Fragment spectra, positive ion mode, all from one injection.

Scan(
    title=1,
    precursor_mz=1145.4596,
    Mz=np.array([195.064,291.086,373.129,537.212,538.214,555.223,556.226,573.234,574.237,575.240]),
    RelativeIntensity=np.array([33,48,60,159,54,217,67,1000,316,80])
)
Composition C60H73O22+; not identified further. Another ion of the same compound would help confirm this. Some main peaks are unassigned, so the spectrum may be mixed. Elutes at 271 s.

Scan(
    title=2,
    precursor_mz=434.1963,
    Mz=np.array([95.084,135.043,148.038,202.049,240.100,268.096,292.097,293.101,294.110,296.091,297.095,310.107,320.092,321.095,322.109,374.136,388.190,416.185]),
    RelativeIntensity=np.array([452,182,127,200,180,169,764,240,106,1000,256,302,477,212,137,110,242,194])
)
Main product ions: 296.091 C17H14NO4+, 202.049 C11H8NO3+, 135.043 C8H7O2+, 95.084 C7H11+. Composition C26H28NO5+; not identified further. Elutes at 276 s.

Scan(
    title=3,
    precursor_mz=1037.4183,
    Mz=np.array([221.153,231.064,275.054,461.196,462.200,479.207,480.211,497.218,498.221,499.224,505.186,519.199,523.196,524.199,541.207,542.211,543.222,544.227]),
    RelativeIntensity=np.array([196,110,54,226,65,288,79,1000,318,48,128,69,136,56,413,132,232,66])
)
C62H58N6NaO8+; most likely C31H29N3O4 as [2M+Na]+. No structure assigned. Another ion of the same compound would help confirm this. Elutes at 278 s.

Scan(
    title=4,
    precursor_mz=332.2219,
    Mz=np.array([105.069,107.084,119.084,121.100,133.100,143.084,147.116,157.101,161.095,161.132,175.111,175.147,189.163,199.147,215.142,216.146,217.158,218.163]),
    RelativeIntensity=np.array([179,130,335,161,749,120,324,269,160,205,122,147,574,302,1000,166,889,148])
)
By mass alone: 161.132 C12H17+, 157.101 C12H13+, 147.116 C11H15+, 133.100 C10H13+, 119.084 C9H11+. Elutes at 279 s.

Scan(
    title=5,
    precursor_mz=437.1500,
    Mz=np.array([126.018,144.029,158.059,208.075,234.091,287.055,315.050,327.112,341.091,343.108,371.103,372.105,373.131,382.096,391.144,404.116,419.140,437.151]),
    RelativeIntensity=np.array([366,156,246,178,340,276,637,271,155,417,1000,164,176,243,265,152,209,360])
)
Candidate ion formulas, none certain: C24H25N2O4S+ 0.12. Mass differences fit CH2O2 to 391.144, CH2O2 + H2O to 373.131. By mass alone: 144.029 C5H6NO4+, 126.018 C5H4NO3+. Elutes at 281 s.

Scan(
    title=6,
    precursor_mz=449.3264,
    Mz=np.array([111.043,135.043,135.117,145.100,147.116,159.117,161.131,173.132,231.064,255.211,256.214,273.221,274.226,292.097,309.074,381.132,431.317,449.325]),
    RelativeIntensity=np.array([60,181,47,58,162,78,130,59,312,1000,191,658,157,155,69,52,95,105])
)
Fragments: 273.221 C19H29O+, 147.116 C11H15+, 135.043 C8H7O2+. C27H45O5+; most likely C27H44O5 as [M+H]+. No structure assigned. Elutes at 281 s.

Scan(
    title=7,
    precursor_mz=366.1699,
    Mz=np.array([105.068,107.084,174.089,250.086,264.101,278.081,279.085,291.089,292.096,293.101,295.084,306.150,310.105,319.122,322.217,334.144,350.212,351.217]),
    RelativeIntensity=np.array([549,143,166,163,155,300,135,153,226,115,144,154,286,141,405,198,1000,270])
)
Mass differences fit C4H8 to 310.105. By mass alone: 107.084 C8H11+, 105.068 C8H9+. Elutes at 282 s.

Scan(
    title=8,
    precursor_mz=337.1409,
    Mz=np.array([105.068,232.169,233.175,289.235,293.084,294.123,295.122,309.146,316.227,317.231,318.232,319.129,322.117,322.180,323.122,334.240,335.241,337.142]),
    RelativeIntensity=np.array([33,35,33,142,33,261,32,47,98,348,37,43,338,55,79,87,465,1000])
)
No confident match or formula. Elutes at 284 s.

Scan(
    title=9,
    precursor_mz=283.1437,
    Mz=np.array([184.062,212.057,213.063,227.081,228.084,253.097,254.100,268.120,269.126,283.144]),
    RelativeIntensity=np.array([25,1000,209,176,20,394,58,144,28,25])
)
Best ion formula, uncertain: C17H19N2O2+. Elutes at 287 s.

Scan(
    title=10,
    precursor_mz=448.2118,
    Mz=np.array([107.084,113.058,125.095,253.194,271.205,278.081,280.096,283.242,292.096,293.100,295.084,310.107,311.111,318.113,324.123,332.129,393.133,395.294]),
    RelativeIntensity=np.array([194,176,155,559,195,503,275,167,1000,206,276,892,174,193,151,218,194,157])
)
Fragment formulas: 280.096 C17H14NO3+, 253.194 C19H25+, 113.058 C6H9O2+, 107.084 C8H11+. Composition C27H30NO5+; not identified further. Elutes at 288 s.

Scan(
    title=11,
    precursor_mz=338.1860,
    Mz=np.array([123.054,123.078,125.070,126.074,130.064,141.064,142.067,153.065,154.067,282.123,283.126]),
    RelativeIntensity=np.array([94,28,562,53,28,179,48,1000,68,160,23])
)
C20H24N3O2+; most likely C20H23N3O2 as [M+H]+. No structure assigned. Elutes at 292 s.
Possible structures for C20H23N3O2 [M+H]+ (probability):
- 0.50 Astepyrazinol A, COc1nc(C)c(=O)[nH]c1Cc1c[nH]c2c(CC=C(C)C)cccc12
- 0.50 other

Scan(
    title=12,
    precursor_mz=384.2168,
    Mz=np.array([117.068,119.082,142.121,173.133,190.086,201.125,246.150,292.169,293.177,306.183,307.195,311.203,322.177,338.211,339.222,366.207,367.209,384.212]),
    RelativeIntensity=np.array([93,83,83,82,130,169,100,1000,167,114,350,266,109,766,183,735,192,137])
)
Peaks explained: 322.177 C21H24NO2+, 306.183 C21H24NO+, 292.169 C20H22NO+, 201.125 C14H17O+, 190.086 C11H12NO2+, 142.121 C8H16NO+. Best ion formula, uncertain: C23H30NO4+. Elutes at 295 s.

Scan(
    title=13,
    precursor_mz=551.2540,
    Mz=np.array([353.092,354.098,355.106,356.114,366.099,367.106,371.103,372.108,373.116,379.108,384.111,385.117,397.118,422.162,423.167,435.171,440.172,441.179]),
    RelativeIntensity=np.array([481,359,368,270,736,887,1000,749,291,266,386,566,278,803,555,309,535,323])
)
C34H35N2O5+; most likely C34H34N2O5 as [M+H]+. No structure assigned. Elutes at 299 s.

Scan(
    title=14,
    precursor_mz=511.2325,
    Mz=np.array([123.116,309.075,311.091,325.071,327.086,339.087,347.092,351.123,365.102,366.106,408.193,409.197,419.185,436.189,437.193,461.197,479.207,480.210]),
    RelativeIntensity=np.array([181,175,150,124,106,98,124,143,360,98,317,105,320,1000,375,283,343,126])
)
By mass alone: 123.116 C9H15+. Elutes at 302 s.

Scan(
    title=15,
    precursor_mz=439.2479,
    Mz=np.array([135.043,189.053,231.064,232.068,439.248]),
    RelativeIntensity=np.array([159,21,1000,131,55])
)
Best ion formula, uncertain: C27H35O5+. Elutes at 305 s.

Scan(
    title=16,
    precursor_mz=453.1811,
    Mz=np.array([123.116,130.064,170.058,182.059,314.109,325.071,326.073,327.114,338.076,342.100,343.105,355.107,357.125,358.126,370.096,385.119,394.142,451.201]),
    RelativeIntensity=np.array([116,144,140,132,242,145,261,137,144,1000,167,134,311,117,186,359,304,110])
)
By mass alone: 130.064 C9H8N+, 123.116 C9H15+. Elutes at 307 s.

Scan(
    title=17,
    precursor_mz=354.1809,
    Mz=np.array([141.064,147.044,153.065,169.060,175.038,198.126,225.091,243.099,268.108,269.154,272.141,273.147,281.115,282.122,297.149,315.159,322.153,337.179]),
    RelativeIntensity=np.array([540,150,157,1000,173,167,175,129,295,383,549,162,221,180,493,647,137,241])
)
Mass differences fit CH4O to 322.153. By mass alone: 141.064 C6H9N2O2+. Elutes at 310 s.

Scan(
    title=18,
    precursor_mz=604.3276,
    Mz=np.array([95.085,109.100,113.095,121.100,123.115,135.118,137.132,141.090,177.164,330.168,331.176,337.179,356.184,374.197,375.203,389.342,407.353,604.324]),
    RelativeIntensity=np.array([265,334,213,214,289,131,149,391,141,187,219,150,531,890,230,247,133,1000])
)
By mass alone: 137.132 C10H17+, 121.100 C9H13+, 109.100 C8H13+, 95.085 C7H11+. Elutes at 311 s.

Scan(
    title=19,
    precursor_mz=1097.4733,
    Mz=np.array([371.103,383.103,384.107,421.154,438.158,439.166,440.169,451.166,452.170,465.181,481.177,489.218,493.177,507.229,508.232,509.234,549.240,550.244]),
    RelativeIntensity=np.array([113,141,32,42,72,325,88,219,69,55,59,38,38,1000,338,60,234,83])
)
Best ion formula, uncertain: C68H65N4O10+. Another ion of the same compound would help confirm this. Elutes at 314 s.

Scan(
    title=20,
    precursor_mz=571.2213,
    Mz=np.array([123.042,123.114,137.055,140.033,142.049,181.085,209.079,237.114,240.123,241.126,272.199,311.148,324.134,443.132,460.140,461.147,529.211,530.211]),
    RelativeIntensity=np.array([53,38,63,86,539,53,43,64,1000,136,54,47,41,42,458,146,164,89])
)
Best ion formula, uncertain: C34H32N2NaO5+. This scan alone may not settle the call. Elutes at 317 s.
Possible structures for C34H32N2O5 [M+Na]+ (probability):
- 0.10 C=CC(C)(C)n1cc(C2=C(O)C(=O)C(c3c(CC=C(C)C)[nH]c4ccccc34)=C(OC(C)=O)C2=O)c2ccccc21
- 0.03 Asterriquinone SU-5500, CC(=O)OC1=C(c2c(CC=C(C)C)[nH]c3ccccc23)C(=O)C(O)=C(c2c(CC=C(C)C)[nH]c3ccccc23)C1=O
- 0.03 ARQ monoacetate, C=CC(C)(C)n1cc(C2=C(O)C(=O)C(c3cn(C(C)(C)C=C)c4ccccc34)=C(OC(C)=O)C2=O)c2ccccc21
- 0.84 other

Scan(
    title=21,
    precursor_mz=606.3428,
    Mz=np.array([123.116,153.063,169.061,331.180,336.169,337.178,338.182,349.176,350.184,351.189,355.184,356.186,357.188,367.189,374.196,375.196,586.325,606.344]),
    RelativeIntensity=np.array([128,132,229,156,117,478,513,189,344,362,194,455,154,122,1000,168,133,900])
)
By mass alone: 123.116 C9H15+. Elutes at 320 s.

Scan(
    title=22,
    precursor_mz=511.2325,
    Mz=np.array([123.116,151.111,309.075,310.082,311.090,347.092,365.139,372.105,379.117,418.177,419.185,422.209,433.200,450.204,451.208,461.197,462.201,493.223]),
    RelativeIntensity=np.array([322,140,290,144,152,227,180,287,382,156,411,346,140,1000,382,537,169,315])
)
Candidate ion formulas, none certain: C27H32FN4O5+ 0.23. By mass alone: 123.116 C9H15+. Elutes at 323 s.

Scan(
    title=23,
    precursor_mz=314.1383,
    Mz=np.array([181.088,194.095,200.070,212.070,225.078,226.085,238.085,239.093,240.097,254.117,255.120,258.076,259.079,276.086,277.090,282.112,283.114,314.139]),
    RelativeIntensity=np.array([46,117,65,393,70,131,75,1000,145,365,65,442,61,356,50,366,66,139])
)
Mass differences fit CH4O to 282.112, C2H4O2 to 254.117. Elutes at 324 s.

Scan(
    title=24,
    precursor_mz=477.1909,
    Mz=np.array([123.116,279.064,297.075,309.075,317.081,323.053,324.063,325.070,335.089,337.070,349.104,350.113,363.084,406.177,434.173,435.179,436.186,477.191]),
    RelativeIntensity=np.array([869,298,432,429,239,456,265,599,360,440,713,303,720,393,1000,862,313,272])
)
Mass differences fit C2H2O to 435.179. By mass alone: 123.116 C9H15+. Elutes at 324 s.

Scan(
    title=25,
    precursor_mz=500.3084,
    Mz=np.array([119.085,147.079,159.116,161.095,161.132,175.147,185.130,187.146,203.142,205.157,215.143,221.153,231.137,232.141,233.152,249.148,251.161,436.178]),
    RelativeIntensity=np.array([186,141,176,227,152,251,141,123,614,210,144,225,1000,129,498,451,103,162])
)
By mass alone: 159.116 C12H15+, 119.085 C9H11+. Elutes at 325 s.

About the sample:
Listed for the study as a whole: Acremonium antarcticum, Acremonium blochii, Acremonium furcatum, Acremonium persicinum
Mass spectrometer: impact HD
Preparation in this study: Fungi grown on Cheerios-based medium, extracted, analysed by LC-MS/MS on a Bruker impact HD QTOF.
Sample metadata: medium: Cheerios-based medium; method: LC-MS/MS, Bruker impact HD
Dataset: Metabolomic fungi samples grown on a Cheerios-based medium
